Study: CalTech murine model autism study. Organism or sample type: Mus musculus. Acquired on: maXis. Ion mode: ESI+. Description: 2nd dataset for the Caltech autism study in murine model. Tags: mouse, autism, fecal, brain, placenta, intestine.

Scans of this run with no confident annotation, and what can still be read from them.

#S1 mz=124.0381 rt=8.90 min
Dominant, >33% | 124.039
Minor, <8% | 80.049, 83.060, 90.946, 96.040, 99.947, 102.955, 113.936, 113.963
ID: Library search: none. Formula: undetermined. Mass differences fit CO2 to 80.049. Small ions: 80.049 C5H6N+.

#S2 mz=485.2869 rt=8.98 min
Dominant, >33% | 313.271 [C19H37O3+]
Intermediate, 8-33% | 313.198, 314.271, 341.298, 342.309, 449.264 [C22H42O7P+], 467.274 [C22H44O8P+]
Minor, <8% | 184.889, 247.057 [C6H16O8P+], 281.063, 322.918, 337.132, 450.270, 466.272
ID: Likely the lipid LPG 16:0 (C22H45O9P, [M+H]+). Estimated probability 0.74.

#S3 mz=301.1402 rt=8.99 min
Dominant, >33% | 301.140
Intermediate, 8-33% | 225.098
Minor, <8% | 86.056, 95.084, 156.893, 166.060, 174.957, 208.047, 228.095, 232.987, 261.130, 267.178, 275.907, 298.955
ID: Composition C16H22NaO4+; not identified further. This ion alone may not settle the call.

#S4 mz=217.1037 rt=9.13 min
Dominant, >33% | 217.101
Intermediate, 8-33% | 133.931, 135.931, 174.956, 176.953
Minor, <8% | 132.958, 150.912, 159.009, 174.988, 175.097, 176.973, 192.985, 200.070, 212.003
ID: Likely inorganic or metal-containing ion. This scan alone may not settle the call. Estimated probability 0.75.

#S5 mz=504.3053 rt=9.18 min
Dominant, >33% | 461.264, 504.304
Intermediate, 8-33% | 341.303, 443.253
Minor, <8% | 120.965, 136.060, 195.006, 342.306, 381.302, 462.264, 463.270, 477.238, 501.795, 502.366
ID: Composition C23H48NNaO7P+; not identified further. This scan alone may not settle the call.

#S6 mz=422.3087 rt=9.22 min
Dominant, >33% | 81.069 [C6H9+], 150.057 [C5H12NO2S+], 422.304 [precursor]
Intermediate, 8-33% | 93.067, 95.085 [C7H11+], 107.085 [C8H11+], 123.117, 133.032 [C5H9O2S+], 135.114, 149.132 [C11H17+], 163.146, 203.180, 273.256 [C20H33+], 420.281
ID: Tentative composition C25H44NO2S+. Estimated probability 0.54.
Chance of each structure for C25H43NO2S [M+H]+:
- CSCCC(NCC=C(C)CCC=C(C)CCC=C(C)CCC=C(C)C)C(=O)O (in silico) (0.12)
- not listed (0.88)

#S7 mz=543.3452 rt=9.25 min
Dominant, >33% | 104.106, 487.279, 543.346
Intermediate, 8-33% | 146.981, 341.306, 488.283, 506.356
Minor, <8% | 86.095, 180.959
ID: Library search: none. Formula: undetermined. Small ions: 104.106 C5H14NO+, 86.095 C5H12N+.

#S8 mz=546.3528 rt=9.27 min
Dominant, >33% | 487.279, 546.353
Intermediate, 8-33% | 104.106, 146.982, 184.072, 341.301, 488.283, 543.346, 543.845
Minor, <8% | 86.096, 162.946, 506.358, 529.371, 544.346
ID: Composition C26H54NNaO7P+; not identified further.

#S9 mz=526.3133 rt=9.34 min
Dominant, >33% | 184.073 [C5H15NO4P+], 341.304 [C21H41O3+], 524.370, 526.315 [precursor]
Intermediate, 8-33% | 88.038 [C3H6NO2+], 104.106 [C5H14NO+], 106.048 [C3H8NO3+], 342.308, 354.299 [C21H40NO3+], 421.272, 508.303
Minor, <8% | 125.000 [C2H6O4P+], 155.010 [C3H8O5P+]
ID: Composition C24H49NO9P+; not identified further. Class: Glycerophospholipids. This scan alone may not settle the call. Estimated probability 0.98.

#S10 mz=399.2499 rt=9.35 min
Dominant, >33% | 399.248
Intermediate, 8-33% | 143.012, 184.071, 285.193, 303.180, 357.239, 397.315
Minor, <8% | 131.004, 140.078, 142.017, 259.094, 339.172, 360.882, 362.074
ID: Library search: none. Formula: undetermined. Mass differences fit C2H2O to 357.239.

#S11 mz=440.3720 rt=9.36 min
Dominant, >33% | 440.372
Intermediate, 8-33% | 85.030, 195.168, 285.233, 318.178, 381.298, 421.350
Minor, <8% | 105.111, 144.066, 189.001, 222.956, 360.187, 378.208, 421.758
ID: Tentative composition C26H50NO4+. This scan alone may not settle the call.

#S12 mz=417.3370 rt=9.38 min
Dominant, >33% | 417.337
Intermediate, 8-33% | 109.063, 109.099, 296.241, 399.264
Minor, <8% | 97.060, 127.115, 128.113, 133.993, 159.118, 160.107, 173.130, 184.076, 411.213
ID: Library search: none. Formula: undetermined.

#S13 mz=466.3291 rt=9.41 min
Dominant, >33% | 294.313, 466.330
Intermediate, 8-33% | 295.316, 312.326
Minor, <8% | 81.070, 193.036, 198.054, 313.332, 392.301, 399.098, 448.321
ID: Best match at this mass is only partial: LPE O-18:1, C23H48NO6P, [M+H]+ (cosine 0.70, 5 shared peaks). Tentative formulas, best first: C23H49NO6P+, score 0.48.

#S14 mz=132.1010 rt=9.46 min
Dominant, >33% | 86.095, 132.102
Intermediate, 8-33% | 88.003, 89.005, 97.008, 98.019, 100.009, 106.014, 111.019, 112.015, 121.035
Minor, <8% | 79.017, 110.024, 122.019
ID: [M+H]+ of C6H13NO2; a weak lead is Leucine, CC(C)CC(N)C(=O)O or something close to it.

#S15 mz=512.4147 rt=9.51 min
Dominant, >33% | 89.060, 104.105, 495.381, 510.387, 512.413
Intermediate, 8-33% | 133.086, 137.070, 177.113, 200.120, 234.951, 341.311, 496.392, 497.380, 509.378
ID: Tentative composition C26H58NO8+. Much of the strong signal is not assigned to this ion.

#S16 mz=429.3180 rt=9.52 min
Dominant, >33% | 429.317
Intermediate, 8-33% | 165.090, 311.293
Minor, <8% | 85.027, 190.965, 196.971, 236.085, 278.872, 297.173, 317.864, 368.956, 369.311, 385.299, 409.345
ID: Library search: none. Formula: undetermined. Small ions: 85.027 C4H5O2+.

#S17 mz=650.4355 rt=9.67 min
Dominant, >33% | 184.072 [C5H15NO4P+], 650.438 [precursor]
Minor, <8% | 185.076, 186.078
ID: A weak lead: PC 25:1;O, C33H64NO9P, [M+H]+. This scan alone may not settle the call. Estimated probability 0.69.

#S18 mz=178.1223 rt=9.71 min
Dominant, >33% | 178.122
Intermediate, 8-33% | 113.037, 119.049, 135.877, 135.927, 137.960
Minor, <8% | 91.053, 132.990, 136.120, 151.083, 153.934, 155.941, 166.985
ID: Tentative composition C11H16NO+.

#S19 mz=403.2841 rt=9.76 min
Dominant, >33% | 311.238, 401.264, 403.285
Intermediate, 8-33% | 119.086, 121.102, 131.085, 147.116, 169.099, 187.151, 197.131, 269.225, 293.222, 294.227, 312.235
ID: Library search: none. Formula: undetermined. Small ions: 169.099 C13H13+, 147.116 C11H15+.

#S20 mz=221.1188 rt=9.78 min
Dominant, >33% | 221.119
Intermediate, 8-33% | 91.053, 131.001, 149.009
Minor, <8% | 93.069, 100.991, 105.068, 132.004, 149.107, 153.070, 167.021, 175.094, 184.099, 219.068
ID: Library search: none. Formula: undetermined.

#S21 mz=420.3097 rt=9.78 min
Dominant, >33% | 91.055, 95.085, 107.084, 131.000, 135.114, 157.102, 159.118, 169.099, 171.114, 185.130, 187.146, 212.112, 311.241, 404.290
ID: Tentative composition C25H42NO4+. Much of the strong signal is not assigned to this ion.

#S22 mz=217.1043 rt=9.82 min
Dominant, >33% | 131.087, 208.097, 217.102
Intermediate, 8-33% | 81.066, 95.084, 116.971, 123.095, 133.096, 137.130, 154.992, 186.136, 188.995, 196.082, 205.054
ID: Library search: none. Formula: undetermined.

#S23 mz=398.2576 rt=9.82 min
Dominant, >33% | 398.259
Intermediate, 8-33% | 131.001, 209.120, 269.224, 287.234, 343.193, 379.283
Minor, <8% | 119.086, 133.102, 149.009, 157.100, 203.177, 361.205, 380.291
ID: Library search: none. Formula: undetermined. Small ions: 157.100 C12H13+.

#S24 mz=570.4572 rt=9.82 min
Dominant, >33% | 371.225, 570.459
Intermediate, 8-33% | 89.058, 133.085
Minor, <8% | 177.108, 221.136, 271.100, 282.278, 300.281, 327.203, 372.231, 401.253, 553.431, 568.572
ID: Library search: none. Formula: undetermined.

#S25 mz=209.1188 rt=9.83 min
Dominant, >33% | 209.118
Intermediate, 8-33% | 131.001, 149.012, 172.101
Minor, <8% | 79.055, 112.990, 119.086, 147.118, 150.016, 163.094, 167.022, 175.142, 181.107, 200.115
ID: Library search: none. Formula: undetermined.

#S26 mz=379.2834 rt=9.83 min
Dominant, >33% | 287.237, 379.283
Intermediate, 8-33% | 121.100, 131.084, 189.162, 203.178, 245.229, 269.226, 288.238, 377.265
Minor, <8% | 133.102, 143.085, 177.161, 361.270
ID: Composition C23H39O4+; not identified further. This scan alone may not settle the call.

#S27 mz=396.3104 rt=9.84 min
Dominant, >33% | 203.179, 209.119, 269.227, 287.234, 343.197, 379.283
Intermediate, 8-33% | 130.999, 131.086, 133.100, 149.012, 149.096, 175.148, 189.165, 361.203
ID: A weak lead: MG 20:4, C23H38O4, [M+NH4]+.

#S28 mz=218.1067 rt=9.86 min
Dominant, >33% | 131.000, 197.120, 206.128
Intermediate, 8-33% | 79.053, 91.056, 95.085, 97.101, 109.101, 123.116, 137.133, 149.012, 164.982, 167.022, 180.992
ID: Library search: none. Formula: undetermined. Small ions: 109.101 C8H13+, 97.101 C7H13+, 95.085 C7H11+.

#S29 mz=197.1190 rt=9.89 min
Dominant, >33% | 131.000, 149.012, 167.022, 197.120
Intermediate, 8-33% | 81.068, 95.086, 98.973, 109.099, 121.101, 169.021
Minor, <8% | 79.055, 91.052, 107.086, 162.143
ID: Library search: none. Formula: undetermined. Small ions: 121.101 C9H13+.
